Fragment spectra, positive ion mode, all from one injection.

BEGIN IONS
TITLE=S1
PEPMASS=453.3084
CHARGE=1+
209.2019 6 C13H25N2+
210.1858 100 C13H24NO+
226.1814 5 C13H24NO2+
227.2125 49 C13H27N2O+
292.2022 5 C16H26N3O2+ loss of C7H15NO3
372.2293 16 C21H30N3O3+ loss of C2H11NO2
408.2496 18 C21H34N3O5+ loss of C2H7N
417.3493 7
418.3330 7
436.3425 5
END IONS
Tentative composition C23H41N4O5+. Estimated probability 0.51. Retention 407 s.

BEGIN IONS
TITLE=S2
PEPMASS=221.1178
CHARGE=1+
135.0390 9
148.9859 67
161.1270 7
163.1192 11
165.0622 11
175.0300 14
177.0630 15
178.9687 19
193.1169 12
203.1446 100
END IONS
The ion is C13H17O3+. A better scan would help confirm this. Much of the strong signal is not assigned to this ion. Retention 410 s.

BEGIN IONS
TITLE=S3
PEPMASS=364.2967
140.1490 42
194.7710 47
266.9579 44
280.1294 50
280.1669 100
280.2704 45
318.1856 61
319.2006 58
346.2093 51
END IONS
Tentative composition C21H38N3O2+. A better scan would help confirm this. Retention 411 s.

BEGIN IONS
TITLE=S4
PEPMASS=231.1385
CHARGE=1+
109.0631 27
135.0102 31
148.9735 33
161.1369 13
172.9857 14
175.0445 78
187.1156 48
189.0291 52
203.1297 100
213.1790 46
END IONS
The ion is C15H19O2+. A better scan would help confirm this. Much of the strong signal is not assigned to this ion. Retention 413 s.

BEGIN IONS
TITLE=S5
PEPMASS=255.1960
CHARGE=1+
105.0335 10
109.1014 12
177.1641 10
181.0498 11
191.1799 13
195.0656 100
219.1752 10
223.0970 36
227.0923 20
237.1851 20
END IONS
Ion C15H27O3+, likely [M+H]+ of C15H26O3; structure open. Much of the strong signal is not assigned to this ion. Retention 415 s.

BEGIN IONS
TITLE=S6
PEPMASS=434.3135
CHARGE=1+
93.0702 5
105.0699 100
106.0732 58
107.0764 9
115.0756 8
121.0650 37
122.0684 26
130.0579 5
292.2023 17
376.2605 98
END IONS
Small ions: 121.0650 C8H9O+, 115.0756 C6H11O2+, 105.0699 C8H9+. Retention 423 s.

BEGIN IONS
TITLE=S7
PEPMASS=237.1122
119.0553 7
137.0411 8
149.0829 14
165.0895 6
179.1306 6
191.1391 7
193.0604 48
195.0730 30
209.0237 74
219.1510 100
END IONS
The ion is C13H17O4+. A better scan would help confirm this. Much of the strong signal is not assigned to this ion. Retention 472 s.

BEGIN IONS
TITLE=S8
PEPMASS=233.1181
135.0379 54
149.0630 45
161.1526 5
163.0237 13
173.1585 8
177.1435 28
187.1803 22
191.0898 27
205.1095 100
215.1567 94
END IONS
The ion is C14H17O3+. A better scan would help confirm this. Much of the strong signal is not assigned to this ion. Retention 489 s.

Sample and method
Organism: Homo sapiens
MS platform: LTQ Orbitrap Velos
Preparation in this study: MPLEx chloroform/methanol extraction of cells; lipid (organic) phase dried and analysed by LC-MS/MS on an LTQ Orbitrap Velos, HSS T3 column, positive mode.
Run details: treatment: mock infection (no virus); time: 36 h; method: lipidomics LC-MS/MS, positive mode, HSS T3, LTQ Orbitrap Velos; material: primary lung fibroblasts
Dataset: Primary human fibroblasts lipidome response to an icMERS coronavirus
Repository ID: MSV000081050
